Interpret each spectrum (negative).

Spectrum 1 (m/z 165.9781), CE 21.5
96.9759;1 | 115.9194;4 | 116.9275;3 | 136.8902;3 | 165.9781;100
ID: Likely inorganic or metal-containing ion. Observed at 4.0 min.

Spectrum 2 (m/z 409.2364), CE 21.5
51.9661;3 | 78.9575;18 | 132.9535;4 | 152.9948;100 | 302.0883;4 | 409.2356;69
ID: Ion formula C19H38O7P-; adduct and structure open. Observed at 4.0 min.

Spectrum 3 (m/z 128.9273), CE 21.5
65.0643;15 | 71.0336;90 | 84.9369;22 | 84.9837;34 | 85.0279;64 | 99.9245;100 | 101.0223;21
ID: Likely inorganic or metal-containing ion. This scan alone may not settle the call. The spectrum may be mixed. Observed at 4.0 min.

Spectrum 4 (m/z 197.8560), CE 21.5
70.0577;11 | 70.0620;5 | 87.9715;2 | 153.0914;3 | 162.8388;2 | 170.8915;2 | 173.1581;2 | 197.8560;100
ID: Likely inorganic or metal-containing ion. This scan alone may not settle the call. Observed at 4.0 min.

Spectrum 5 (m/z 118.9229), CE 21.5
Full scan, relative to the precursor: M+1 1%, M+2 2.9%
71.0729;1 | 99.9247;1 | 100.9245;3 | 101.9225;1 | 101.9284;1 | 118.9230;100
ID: Likely inorganic or metal-containing ion. Observed at 4.0 min.

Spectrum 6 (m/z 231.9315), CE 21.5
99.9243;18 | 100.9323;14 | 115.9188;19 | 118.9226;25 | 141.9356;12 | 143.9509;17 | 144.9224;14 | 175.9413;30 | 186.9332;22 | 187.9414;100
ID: Likely inorganic or metal-containing ion. Observed at 4.0 min.

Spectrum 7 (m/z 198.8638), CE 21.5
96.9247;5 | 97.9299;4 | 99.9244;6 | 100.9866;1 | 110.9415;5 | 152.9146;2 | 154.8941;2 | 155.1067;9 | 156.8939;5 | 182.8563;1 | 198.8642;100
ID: Likely inorganic or metal-containing ion. The spectrum may be mixed. Observed at 4.0 min.

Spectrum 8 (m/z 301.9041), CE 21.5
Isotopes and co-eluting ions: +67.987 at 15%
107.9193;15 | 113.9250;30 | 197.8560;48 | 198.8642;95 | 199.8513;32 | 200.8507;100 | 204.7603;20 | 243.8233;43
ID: Likely inorganic or metal-containing ion. Observed at 4.0 min.

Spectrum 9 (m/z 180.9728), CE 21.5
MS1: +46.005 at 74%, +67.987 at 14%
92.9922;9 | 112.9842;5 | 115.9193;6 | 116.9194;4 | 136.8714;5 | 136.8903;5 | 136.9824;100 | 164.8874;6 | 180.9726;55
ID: Likely inorganic or metal-containing ion. Observed at 4.0 min.

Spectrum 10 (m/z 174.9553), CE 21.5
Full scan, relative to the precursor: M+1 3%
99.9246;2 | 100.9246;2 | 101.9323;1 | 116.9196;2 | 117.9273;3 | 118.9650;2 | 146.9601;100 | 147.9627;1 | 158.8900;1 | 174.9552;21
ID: Likely inorganic or metal-containing ion. Observed at 4.0 min.

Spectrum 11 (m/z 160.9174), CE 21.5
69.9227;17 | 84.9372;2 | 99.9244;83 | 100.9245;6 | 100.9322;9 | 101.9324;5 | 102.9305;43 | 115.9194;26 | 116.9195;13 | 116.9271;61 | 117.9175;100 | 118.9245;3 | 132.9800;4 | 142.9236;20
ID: Likely inorganic or metal-containing ion. The spectrum may be mixed. Observed at 4.0 min.

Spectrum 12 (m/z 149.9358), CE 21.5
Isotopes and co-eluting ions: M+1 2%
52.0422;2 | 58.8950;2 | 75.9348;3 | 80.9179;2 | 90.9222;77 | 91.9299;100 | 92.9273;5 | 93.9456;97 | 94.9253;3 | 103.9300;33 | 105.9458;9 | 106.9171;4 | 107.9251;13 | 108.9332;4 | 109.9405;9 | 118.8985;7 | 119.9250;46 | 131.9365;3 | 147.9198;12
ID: Likely inorganic or metal-containing ion. Observed at 4.0 min.

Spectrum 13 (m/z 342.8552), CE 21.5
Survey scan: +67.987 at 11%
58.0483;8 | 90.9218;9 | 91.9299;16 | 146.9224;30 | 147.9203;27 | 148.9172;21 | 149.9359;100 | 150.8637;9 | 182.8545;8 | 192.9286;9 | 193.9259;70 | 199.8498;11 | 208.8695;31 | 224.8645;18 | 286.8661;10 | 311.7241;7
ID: Likely inorganic or metal-containing ion. Observed at 4.0 min.

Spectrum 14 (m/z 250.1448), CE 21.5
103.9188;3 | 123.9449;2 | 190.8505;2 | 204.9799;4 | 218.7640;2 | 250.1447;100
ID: Likely inorganic or metal-containing ion. This scan alone may not settle the call. Observed at 4.0 min.

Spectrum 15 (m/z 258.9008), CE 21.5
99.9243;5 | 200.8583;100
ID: Likely inorganic or metal-containing ion. This scan alone may not settle the call. Observed at 4.0 min.

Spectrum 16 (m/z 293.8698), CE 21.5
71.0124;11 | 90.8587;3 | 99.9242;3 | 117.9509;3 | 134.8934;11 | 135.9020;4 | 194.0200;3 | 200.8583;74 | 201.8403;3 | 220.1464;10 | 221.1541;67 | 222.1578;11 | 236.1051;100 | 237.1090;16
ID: Likely inorganic or metal-containing ion. The spectrum may be mixed. Observed at 4.0 min.

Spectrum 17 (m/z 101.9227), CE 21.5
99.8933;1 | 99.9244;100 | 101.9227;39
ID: Likely inorganic or metal-containing ion. This scan alone may not settle the call. The spectrum may be mixed. Observed at 4.0 min.

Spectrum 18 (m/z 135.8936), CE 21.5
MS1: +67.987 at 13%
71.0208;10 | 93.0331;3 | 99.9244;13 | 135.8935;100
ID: Likely inorganic or metal-containing ion. This scan alone may not settle the call. Observed at 4.0 min.

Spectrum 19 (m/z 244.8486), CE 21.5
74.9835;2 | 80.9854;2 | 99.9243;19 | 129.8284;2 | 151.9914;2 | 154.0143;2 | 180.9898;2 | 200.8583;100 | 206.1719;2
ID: Likely inorganic or metal-containing ion. This scan alone may not settle the call. Observed at 4.0 min.

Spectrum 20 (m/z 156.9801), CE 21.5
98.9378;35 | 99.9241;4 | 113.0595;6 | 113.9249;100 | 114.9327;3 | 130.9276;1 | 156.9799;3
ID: Likely inorganic or metal-containing ion. Observed at 4.0 min.

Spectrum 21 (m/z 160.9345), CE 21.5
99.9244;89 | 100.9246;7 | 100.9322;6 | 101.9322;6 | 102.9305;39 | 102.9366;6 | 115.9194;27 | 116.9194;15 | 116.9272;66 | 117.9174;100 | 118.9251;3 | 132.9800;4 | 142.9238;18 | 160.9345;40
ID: Likely inorganic or metal-containing ion. The spectrum may be mixed. Observed at 4.0 min.

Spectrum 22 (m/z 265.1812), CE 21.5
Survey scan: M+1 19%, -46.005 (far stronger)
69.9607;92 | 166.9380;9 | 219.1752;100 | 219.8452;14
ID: Ion formula C16H25O3-; adduct and structure open. Observed at 4.0 min.

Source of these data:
Species: Solanum lycopersicum
Acquired on: Thermo Q Exactive Plus Orbitrap
Study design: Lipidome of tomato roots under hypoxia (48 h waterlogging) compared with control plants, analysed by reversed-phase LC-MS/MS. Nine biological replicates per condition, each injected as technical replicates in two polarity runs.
Method: C30 reversed phase, negative mode
Treatment: control (no waterlogging)
Extract: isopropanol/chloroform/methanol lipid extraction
Strain: Moneymaker
Material: roots
Project: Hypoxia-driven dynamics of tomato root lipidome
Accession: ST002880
